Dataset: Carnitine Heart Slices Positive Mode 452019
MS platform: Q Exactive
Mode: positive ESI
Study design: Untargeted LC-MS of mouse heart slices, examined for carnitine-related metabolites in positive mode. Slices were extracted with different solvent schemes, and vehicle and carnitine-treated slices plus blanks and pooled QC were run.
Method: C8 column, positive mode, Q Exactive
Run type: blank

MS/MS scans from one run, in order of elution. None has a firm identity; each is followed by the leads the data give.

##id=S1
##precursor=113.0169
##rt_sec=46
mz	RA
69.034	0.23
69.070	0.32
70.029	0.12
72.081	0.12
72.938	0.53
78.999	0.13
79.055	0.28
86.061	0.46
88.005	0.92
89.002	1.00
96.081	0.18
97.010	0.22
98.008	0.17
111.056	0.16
No confident formula. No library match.

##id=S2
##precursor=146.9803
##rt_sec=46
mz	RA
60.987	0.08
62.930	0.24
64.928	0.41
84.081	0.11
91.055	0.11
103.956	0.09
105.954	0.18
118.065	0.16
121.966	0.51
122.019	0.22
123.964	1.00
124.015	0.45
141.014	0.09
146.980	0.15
No confident formula. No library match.

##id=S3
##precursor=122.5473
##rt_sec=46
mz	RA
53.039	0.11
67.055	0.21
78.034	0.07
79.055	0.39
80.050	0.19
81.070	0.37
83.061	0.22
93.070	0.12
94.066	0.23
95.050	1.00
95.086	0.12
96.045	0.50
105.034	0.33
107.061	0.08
No confident formula. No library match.

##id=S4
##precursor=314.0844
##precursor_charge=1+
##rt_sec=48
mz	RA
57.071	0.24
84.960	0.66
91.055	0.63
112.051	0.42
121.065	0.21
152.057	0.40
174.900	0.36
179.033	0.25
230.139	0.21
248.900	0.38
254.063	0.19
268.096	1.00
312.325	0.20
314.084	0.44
Ion formula C11H17NNaO8+; adduct and structure open. Another ion of the same compound would help confirm this.
Annotated peaks: 57.071 = C4H9+; 91.055 = C7H7+; 121.065 = C8H9O+; 179.033 = C9H7O4+; 254.063 = C9H13NNaO6+ (loss of C2H4O2); 314.084 = precursor

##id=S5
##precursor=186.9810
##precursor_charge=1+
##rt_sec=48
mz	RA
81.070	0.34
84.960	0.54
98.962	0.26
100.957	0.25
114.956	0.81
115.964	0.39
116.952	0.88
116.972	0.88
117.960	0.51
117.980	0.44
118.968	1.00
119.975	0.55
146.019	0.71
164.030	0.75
Likely inorganic or metal-containing ion.

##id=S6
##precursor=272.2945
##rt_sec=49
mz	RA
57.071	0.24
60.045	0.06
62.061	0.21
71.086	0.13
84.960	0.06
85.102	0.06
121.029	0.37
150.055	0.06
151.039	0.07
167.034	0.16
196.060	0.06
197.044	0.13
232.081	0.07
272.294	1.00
Likely formula C17H37NO ([M+H]+, ion C17H38NO+).

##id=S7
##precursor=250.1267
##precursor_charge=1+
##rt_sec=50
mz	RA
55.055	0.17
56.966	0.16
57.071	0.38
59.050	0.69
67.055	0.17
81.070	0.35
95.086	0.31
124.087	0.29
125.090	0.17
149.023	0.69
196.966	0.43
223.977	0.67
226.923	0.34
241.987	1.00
By mass alone: 124.087 C6H10N3+, 95.086 C7H11+, 81.070 C6H9+, 67.055 C5H7+, 55.055 C4H7+. No confident formula. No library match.

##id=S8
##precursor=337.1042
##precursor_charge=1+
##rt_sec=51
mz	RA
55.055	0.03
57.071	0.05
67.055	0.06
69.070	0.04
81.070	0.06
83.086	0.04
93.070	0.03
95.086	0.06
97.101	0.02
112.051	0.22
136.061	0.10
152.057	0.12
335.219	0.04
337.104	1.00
Best ion formula, uncertain: C18H18NaO5+. The call may need more than this one scan.

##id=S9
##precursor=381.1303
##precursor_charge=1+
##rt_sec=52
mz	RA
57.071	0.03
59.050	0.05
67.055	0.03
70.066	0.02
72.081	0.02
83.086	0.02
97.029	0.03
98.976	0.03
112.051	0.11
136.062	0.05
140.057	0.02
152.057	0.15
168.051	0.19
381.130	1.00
By mass alone: 136.062 C5H6N5+, 112.051 C4H6N3O+, 97.029 C5H5O2+, 83.086 C6H11+, 72.081 C4H10N+, 70.066 C4H8N+, 67.055 C5H7+, 59.050 C3H7O+, 57.071 C4H9+. Ranked ion formulas (unconfirmed): C18H17N6O4+ 0.24. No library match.

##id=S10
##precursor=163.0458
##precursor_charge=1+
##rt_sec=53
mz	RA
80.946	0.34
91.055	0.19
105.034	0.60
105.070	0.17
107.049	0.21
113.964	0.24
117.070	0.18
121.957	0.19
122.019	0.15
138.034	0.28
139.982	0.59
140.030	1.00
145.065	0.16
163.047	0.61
By mass alone: 117.070 C9H9+, 91.055 C7H7+. No confident formula. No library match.

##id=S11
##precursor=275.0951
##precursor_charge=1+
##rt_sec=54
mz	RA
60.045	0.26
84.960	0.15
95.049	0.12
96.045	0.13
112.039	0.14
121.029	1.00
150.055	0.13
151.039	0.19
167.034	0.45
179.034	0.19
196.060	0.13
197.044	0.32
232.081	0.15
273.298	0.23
Tentatively 5-N-Acetyl-2-deoxy-2,3-didehydro-neuraminic acid, CC(=O)NC1C(O)C=C(C(=O)O)OC1C(O)C(O)CO or a related isomer (C11H17NO8, [M+H-H2O]+). The selected precursor is its M+1 isotope peak.

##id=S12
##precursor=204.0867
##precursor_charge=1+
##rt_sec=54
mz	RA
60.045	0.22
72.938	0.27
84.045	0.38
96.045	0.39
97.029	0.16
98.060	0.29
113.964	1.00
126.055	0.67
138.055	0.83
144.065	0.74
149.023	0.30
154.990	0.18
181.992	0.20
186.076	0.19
Ion formula C8H14NO5+; adduct and structure open. Likely class: Organooxygen compounds.
Annotated peaks: 60.045 = C2H6NO+; 84.045 = C4H6NO+; 96.045 = C5H6NO+; 97.029 = C5H5O2+; 98.060 = C5H8NO+; 126.055 = C6H8NO2+ (loss of C2H6O3); 138.055 = C7H8NO2+ (loss of CH6O3); 144.065 = C6H10NO3+ (loss of C2H4O2); 186.076 = C8H12NO4+ (loss of H2O)

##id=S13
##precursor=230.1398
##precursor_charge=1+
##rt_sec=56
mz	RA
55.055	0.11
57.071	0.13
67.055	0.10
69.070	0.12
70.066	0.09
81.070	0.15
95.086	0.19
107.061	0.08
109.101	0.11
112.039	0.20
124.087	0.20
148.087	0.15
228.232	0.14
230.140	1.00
Best ion formula, uncertain: C12H16N5+.
Annotated peaks: 55.055 = C4H7+; 57.071 = C4H9+; 67.055 = C5H7+; 69.070 = C5H9+; 70.066 = C4H8N+; 81.070 = C6H9+; 95.086 = C7H11+; 107.061 = C6H7N2+; 109.101 = C8H13+; 124.087 = C6H10N3+; 148.087 = C8H10N3+ (loss of C4H6N2); 230.140 = precursor

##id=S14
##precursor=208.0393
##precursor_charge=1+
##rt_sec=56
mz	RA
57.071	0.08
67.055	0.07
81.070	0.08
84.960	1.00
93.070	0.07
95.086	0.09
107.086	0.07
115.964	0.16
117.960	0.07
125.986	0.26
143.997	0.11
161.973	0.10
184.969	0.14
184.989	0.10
By mass alone: 67.055 C5H7+, 57.071 C4H9+. No confident formula. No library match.

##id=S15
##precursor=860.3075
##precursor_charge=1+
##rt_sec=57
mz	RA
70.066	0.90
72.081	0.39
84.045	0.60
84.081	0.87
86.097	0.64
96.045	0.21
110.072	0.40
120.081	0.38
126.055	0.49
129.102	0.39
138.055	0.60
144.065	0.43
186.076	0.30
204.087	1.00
By mass alone: 144.065 C6H10NO3+, 138.055 C7H8NO2+, 129.102 C6H13N2O+, 126.055 C6H8NO2+, 120.081 C8H10N+, 110.072 C5H8N3+, 96.045 C5H6NO+, 86.097 C5H12N+, 84.081 C5H10N+, 84.045 C4H6NO+, 72.081 C4H10N+, 70.066 C4H8N+. No confident formula. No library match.
